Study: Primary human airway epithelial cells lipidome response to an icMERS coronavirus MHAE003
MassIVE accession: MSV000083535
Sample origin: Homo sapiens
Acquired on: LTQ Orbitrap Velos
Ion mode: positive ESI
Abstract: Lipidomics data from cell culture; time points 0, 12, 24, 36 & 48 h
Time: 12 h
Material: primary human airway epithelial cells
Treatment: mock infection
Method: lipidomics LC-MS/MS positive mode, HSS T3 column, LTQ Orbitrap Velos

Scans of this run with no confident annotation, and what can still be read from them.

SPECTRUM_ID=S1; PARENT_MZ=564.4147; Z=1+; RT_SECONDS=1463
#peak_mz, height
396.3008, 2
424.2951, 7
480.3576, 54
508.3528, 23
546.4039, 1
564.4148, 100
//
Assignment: Tentative composition C35H54N3O3+.

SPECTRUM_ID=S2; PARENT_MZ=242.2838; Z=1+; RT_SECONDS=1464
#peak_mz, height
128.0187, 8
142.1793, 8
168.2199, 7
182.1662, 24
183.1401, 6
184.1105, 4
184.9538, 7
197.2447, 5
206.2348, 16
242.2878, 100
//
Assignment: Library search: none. Formula: undetermined.

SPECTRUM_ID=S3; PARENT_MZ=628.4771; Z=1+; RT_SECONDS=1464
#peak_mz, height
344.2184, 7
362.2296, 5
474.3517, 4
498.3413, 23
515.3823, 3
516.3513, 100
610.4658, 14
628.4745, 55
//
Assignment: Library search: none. Tentative formulas, best first: C35H66NO8+ (100% of fragment height). The first would be C35H65NO8 as [M+H]+. Mass differences fit H2O to 610.4658.

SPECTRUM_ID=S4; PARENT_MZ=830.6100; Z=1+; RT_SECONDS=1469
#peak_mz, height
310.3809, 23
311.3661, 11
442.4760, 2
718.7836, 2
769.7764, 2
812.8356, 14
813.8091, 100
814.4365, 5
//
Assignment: Tentative composition C42H86NO14+. The selected precursor is its M+2 isotope peak.

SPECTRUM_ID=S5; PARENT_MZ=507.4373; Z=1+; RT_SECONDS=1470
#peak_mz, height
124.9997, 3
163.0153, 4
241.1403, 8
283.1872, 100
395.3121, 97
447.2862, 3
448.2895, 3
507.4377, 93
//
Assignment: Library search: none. Tentative formulas, best first: C30H60NaO4+ (89% of fragment height).

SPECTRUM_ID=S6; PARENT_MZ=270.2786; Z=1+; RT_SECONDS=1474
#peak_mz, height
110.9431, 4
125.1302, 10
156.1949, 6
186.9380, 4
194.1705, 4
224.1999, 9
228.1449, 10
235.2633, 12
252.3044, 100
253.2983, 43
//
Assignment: Tentative composition C17H36NO+. This scan alone may not settle the call. Some main peaks are unassigned, so the spectrum may be mixed.

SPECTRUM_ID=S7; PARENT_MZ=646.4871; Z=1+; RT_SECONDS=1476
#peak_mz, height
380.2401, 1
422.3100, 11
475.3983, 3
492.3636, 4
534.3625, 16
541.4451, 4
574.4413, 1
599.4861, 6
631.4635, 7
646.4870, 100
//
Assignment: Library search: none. Tentative formulas, best first: C35H68NO9+ (96% of fragment height).

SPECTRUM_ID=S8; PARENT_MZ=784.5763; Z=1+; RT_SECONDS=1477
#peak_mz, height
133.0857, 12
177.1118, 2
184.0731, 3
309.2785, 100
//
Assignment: Ion C40H82NO13+, likely [M+NH4]+ of C40H78O13; structure open.
Possible structures for C40H78O13 [M+NH4]+ (probability): CCCCCCCCC=CCCCCCCCC(=O)OCCOCCOCCOCCOCCOCCOCCOCCOCCOCCOCCO (in silico) 0.18; none of these 0.82

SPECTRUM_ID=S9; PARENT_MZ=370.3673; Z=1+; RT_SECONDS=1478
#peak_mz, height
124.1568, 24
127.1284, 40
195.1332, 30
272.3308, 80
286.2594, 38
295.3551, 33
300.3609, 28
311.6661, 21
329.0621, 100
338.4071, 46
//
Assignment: Tentative composition C23H48NO2+. This scan alone may not settle the call. Some main peaks are unassigned, so the spectrum may be mixed.

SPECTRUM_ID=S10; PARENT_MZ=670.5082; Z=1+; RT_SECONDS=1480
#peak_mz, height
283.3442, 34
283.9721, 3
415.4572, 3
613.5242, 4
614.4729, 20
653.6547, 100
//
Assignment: Reads as inorganic or metal-containing ion.

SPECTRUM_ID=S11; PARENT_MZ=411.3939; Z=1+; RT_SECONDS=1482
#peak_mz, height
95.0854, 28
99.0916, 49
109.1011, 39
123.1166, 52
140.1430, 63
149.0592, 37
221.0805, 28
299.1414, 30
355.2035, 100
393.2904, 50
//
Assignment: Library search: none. Formula: undetermined. By mass alone: 140.1430 C9H18N+, 123.1166 C9H15+, 99.0916 C5H11N2+.

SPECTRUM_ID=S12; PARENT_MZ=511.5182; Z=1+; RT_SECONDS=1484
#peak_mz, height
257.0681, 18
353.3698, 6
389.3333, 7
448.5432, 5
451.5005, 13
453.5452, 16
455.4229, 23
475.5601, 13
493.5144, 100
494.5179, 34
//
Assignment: Tentative composition C32H67N2O2+. This scan alone may not settle the call.

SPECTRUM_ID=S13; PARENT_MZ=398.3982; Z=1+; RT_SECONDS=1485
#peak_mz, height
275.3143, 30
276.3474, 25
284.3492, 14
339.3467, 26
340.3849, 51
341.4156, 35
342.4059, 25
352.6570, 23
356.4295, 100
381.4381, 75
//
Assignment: Tentative composition C25H52NO2+. This scan alone may not settle the call. Some main peaks are unassigned, so the spectrum may be mixed.

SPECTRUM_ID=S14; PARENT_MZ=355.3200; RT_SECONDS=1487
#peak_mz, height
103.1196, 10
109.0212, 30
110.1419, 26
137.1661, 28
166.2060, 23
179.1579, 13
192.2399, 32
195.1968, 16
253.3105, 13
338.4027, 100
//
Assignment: Tentative composition C22H43O3+. This scan alone may not settle the call. Some main peaks are unassigned, so the spectrum may be mixed.

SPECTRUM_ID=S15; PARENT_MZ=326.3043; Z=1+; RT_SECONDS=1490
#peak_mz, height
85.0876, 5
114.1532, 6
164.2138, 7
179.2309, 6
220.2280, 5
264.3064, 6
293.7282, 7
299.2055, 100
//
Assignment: The ion is C20H40NO2+. Some main peaks are unassigned, so the spectrum may be mixed.
